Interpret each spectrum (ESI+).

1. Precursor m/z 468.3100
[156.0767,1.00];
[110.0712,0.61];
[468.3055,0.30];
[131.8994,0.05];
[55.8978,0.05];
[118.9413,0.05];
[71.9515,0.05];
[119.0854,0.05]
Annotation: Small ions: 156.0767 C6H10N3O2+, 110.0712 C5H8N3+. No formula scored well. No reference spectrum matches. Retention time: 3.6 min.

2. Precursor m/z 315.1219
[133.0647,1.00] (C9H9O+);
[107.0494,0.26] (C7H7O+);
[149.0598,0.25] (C9H9O2+);
[123.0441,0.23] (C7H7O2+);
[297.1105,0.19];
[315.1241,0.05] (C18H19O5+ precursor);
[238.8528,0.05];
[165.0561,0.05];
[288.3092,0.05];
[247.0666,0.05];
[289.0164,0.04];
[136.9869,0.04]
Annotation: [M+H]+ of C18H18O5; a weak lead is 6-Hydroxyenterolactone, O=C1OCC(Cc2cccc(O)c2)C1Cc1cc(O)ccc1O or something close to it. Likely class: Furanoid lignans. Confidence 0.52. Retention time: 3.6 min.
Structure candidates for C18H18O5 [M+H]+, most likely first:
5-Hydroxyenterolactone, O=C1OCC(Cc2cccc(O)c2)C1Cc1cc(O)cc(O)c1: 0.26
4'-Hydroxyenterolactone, O=C1OCC(Cc2ccc(O)c(O)c2)C1Cc1cccc(O)c1: 0.10
4-Hydroxyenterolactone, O=C1OCC(Cc2cccc(O)c2)C1Cc1ccc(O)c(O)c1: 0.08
6'-Hydroxyenterolactone, O=C1OCC(Cc2cc(O)ccc2O)C1Cc1cccc(O)c1: 0.04
6-Hydroxyenterolactone, O=C1OCC(Cc2cccc(O)c2)C1Cc1cc(O)ccc1O: 0.04
something else: 0.48

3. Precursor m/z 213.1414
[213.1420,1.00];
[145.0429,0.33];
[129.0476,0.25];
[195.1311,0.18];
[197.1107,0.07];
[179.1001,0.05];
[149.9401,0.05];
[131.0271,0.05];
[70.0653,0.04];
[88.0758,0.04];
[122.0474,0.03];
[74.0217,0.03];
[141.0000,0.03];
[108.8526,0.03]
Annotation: Precursor loses H2O to 195.1311. Small ions: 70.0653 C4H8N+. No formula scored well. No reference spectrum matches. Retention time: 3.6 min.

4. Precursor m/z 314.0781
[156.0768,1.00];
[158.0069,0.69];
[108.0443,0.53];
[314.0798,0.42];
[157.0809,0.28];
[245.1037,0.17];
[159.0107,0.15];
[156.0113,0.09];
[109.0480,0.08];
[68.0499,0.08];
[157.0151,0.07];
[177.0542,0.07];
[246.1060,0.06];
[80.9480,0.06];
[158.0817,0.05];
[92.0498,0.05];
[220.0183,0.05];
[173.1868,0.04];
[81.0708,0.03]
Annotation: Small ions: 156.0768 C6H10N3O2+, 108.0443 C6H6NO+, 92.0498 C6H6N+, 68.0499 C4H6N+. No formula scored well. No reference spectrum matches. Retention time: 3.7 min.

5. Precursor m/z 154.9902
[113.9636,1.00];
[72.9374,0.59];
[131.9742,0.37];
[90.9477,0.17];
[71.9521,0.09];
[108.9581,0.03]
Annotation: Reads as inorganic or metal-containing ion. Confidence 0.80. Retention time: 3.7 min.

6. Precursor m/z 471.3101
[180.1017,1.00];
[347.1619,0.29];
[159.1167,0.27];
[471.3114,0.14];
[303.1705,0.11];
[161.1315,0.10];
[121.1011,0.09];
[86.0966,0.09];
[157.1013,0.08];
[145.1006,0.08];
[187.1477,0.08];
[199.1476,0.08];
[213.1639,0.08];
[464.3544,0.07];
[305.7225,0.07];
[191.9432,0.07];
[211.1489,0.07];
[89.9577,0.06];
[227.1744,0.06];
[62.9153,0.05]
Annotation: Ion formula probably C29H43O5+. Another ion of the same compound would help confirm this. Some main peaks are unassigned, so the spectrum may be mixed. Retention time: 3.8 min.

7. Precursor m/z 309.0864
[263.0813,1.00] (C16H11N2O2+ (loss of CH2O2));
[309.0863,0.93] (C17H13N2O4+ precursor);
[281.0916,0.38] (C16H13N2O3+ (loss of CO));
[264.0847,0.08];
[206.0845,0.03];
[282.0966,0.03]
Annotation: Likely Flazin, O=C(O)c1cc2c([nH]c3ccccc32)c(-c2ccc(CO)o2)n1 (C17H12N2O4, [M+H]+). Confidence 0.75. Retention time: 3.8 min.
Structure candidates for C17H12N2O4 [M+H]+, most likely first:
Flazin, O=C(O)c1cc2c([nH]c3ccccc32)c(-c2ccc(CO)o2)n1: 0.75
something else: 0.25

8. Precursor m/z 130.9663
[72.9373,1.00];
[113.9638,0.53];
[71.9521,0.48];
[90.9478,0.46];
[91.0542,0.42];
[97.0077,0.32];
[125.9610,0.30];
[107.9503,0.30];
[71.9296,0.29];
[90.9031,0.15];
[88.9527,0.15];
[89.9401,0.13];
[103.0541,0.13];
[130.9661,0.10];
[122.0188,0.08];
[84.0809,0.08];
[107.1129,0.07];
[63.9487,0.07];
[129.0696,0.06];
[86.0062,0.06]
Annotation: Reads as inorganic or metal-containing ion. Confidence 0.80. Retention time: 3.8 min.

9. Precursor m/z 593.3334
[344.1729,1.00] (C19H24N2O4+•);
[345.1800,0.67] (C19H25N2O4+);
[343.1656,0.36] (C19H23N2O4+);
[593.3323,0.31] (C33H45N4O6+ precursor);
[468.2484,0.25] (C26H34N3O5+);
[166.0862,0.17] (C9H12NO2+);
[470.2659,0.09];
[285.1604,0.08] (C17H21N2O2+);
[469.2571,0.07] (C28H37O6+);
[126.0914,0.06] (C7H12NO+);
[271.1421,0.06];
[83.0858,0.05] (C6H11+);
[124.0760,0.05] (C7H10NO+);
[398.9962,0.05];
[465.7817,0.04];
[357.1264,0.04]
Annotation: Ion C33H45N4O6+, likely [M+H]+ of C33H44N4O6; structure open. Confidence 0.84. Retention time: 3.8 min.
Structure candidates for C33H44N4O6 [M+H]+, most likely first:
CCC1=C(C)C(=O)NC1CC1=NC(=Cc2[nH]c(CC3NC(=O)C(CC)C3C)c(C)c2CCC(=O)O)C(CCC(=O)O)=C1C (in silico): 0.12
CCC=C(C)C(Cc1[nH]c(C=C2N=C(CC3NC(=O)C(C)=C3CC)C(C)=C2CCC(=O)O)c(CCC(=O)O)c1C)NC=O: 0.04
something else: 0.84

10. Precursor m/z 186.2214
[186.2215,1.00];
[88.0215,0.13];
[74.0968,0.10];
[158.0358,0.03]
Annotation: The ion is C12H28N+. Retention time: 3.9 min.

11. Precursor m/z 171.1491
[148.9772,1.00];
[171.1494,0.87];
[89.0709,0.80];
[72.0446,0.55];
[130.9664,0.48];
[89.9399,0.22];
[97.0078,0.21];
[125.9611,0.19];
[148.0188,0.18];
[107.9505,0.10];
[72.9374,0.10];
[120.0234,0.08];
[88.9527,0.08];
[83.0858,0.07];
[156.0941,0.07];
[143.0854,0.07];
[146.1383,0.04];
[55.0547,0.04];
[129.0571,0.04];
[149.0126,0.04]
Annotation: Ion formula probably C9H19N2O+. Retention time: 3.9 min.

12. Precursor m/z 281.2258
[281.2256,1.00] (C21H29+ precursor);
[185.1326,0.10] (C14H17+ (loss of C7H12));
[81.0702,0.08] (C6H9+)
Annotation: The ion is C21H29+. This scan alone may not settle the call. Confidence 0.97. Retention time: 4.0 min.

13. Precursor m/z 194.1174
[194.1174,1.00] (C11H16NO2+ precursor);
[135.0440,0.69] (C8H7O2+ (loss of C3H9N));
[58.0655,0.19] (C3H8N+);
[71.9522,0.18];
[130.9888,0.07];
[112.9785,0.04];
[111.9683,0.03];
[129.9786,0.02];
[136.0474,0.02];
[107.0487,0.02]
Annotation: Ion C11H16NO2+, likely [M]+ of C11H16NO2; structure open. Confidence 0.81. Retention time: 4.1 min.
Structure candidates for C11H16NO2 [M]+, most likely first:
(4-carboxyphenyl)methyl-trimethylazanium, C[N+](C)(C)Cc1ccc(C(=O)O)cc1: 0.48
(3-carboxyphenyl)methyl-trimethylazanium, C[N+](C)(C)Cc1cccc(C(=O)O)c1: 0.03
something else: 0.49

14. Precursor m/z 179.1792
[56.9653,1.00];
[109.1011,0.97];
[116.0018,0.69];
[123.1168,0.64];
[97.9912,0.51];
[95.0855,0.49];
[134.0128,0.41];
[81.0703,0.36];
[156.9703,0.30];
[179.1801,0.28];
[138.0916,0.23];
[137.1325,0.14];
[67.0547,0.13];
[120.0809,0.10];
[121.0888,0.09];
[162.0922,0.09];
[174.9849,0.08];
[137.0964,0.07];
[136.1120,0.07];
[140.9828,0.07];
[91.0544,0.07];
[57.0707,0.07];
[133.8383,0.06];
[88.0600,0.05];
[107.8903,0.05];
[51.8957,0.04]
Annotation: Precursor loses C3H6 to 137.1325, C4H8 to 123.1168. Small ions: 137.1325 C10H17+, 123.1168 C9H15+, 109.1011 C8H13+, 95.0855 C7H11+, 81.0703 C6H9+, 67.0547 C5H7+. No formula scored well. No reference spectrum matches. Retention time: 4.2 min.

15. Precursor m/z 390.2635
[390.2638,1.00] (C23H36NO4+ precursor);
[272.2004,0.19] (C18H26NO+);
[290.2108,0.10] (C18H28NO2+);
[353.2469,0.03];
[55.0547,0.03] (C4H7+);
[159.1171,0.03] (C12H15+);
[201.8452,0.02];
[69.9003,0.02]
Annotation: Ion formula probably C23H36NO4+. Confidence 0.59. Retention time: 4.2 min.

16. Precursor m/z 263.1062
[263.1063,1.00] (C18H15O2+ precursor);
[245.0959,0.44] (C18H13O+ (loss of H2O));
[248.0827,0.14] (C17H12O2+•);
[235.1115,0.11] (C17H15O+ (loss of CO));
[217.1013,0.09] (C17H13+ (loss of CH2O2));
[135.0439,0.08] (C8H7O2+);
[233.0953,0.04] (C17H13O+ (loss of CH2O));
[119.0492,0.03] (C8H7O+);
[261.0889,0.03];
[169.0647,0.03] (C12H9O+ (loss of C6H6O));
[220.0876,0.03];
[246.0983,0.03];
[202.0771,0.03];
[207.0817,0.02];
[156.8465,0.02];
[105.9007,0.02];
[98.8869,0.02]
Annotation: Ion C18H15O2+, likely [M+H]+ of C18H14O2; structure open. Confidence 0.72. Retention time: 4.3 min.

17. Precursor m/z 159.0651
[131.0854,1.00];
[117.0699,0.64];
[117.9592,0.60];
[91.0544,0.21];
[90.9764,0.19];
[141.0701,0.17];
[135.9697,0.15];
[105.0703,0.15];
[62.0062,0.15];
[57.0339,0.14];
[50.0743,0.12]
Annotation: Ion formula probably C7H11O4+. This scan alone may not settle the call. Retention time: 4.3 min.

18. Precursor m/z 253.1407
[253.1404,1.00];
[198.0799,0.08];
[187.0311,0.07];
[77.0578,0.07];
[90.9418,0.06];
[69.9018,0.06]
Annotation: Ion formula probably C12H22NaO4+. Retention time: 4.4 min.

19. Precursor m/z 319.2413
[319.2416,1.00] (C24H31+ precursor);
[223.1480,0.18] (C17H19+ (loss of C7H12));
[209.1326,0.14] (C16H17+);
[263.1792,0.14] (C20H23+ (loss of C4H8));
[159.1167,0.11] (C12H15+);
[211.1476,0.09] (C16H19+);
[237.1639,0.09] (C18H21+ (loss of C6H10));
[109.1011,0.06] (C8H13+);
[277.1949,0.06] (C21H25+ (loss of C3H6));
[121.1010,0.06] (C9H13+);
[197.1324,0.06] (C15H17+);
[185.1318,0.06] (C14H17+);
[107.0854,0.06] (C8H11+);
[95.0855,0.05] (C7H11+);
[249.1641,0.05] (C19H21+ (loss of C5H10));
[173.1321,0.05] (C13H17+);
[81.0698,0.04] (C6H9+);
[225.1633,0.04] (C17H21+ (loss of C7H10));
[155.0854,0.04] (C12H11+);
[157.1011,0.03] (C12H13+);
[135.1167,0.03] (C10H15+);
[147.1164,0.03] (C11H15+);
[195.1167,0.03] (C15H15+);
[145.1008,0.03] (C11H13+);
[181.1013,0.03] (C14H13+);
[93.0697,0.03] (C7H9+);
[169.1009,0.03] (C13H13+);
[291.2094,0.03] (C22H27+ (loss of C2H4))
Annotation: Ion formula probably C24H31+. Confidence 0.77. Retention time: 4.5 min.

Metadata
Species: Rattus norvegicus
MS platform: Q Exactive
Study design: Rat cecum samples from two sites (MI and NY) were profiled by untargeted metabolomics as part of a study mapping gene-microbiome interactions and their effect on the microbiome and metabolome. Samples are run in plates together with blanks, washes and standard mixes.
Sample metadata: extract: 50% MeOH; method: C18 reverse phase, positive mode, Q Exactive; material: cecum; setting: site MI
Dataset: CMI - SEED - Cecum Metabolomics
Accession: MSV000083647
